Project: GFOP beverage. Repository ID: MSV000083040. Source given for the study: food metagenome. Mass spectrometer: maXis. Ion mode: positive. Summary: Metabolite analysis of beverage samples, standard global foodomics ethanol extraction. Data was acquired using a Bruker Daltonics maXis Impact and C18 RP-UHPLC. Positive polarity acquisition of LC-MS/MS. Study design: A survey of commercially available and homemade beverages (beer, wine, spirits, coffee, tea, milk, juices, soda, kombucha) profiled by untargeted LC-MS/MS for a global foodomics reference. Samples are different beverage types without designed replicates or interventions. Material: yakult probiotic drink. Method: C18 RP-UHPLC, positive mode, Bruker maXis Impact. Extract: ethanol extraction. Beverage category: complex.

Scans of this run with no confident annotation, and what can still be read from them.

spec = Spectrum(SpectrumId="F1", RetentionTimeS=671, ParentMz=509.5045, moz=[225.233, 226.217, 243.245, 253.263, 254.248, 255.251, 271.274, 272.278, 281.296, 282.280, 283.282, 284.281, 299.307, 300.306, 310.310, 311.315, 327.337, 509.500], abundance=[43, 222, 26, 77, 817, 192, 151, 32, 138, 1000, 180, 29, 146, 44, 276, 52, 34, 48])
Tentatively N-[2-(tetradecanoylamino)ethyl]hexadecanamide, CCCCCCCCCCCCCCCC(=O)NCCNC(=O)CCCCCCCCCCCCC or a related isomer (C32H64N2O2, [M+H]+). Likely class: Fatty Acyls.
Structure candidates for C32H64N2O2 [M+H]+, most likely first: N-[2-(tetradecanoylamino)ethyl]hexadecanamide, CCCCCCCCCCCCCCCC(=O)NCCNC(=O)CCCCCCCCCCCCC: 0.50 | not listed: 0.50
Fragment ions: 509.500 precursor | 310.310 C20H40NO+ | 299.307 C18H39N2O+ | 282.280 C18H36NO+ | 281.296 C18H37N2+ | 271.274 C16H35N2O+ | 254.248 C16H32NO+ | 253.263 C16H33N2+ | 226.217 C14H28NO+ | 225.233 C14H29N2+

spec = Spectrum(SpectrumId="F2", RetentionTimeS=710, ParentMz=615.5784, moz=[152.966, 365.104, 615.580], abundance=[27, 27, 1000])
Ion formula C38H76N2NaO2+; adduct and structure open. Another ion of the same compound would help confirm this.

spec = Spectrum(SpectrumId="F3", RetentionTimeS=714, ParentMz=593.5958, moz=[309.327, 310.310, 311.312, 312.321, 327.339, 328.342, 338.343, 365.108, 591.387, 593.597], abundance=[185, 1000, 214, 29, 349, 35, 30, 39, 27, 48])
[M+H]+ of C38H76N2O2; probably CCCCCCCCCCCCCCCCCC(=O)NCCNC(=O)CCCCCCCCCCCCCCCCC or a near isomer. Likely class: Fatty Acyls.
Structure candidates for C38H76N2O2 [M+H]+, most likely first: CCCCCCCCCCCCCCCCCC(=O)NCCNC(=O)CCCCCCCCCCCCCCCCC: 0.75 | not listed: 0.25
Fragment ions: 593.597 precursor | 327.339 C20H43N2O+ | 310.310 C20H40NO+ | 309.327 C20H41N2+
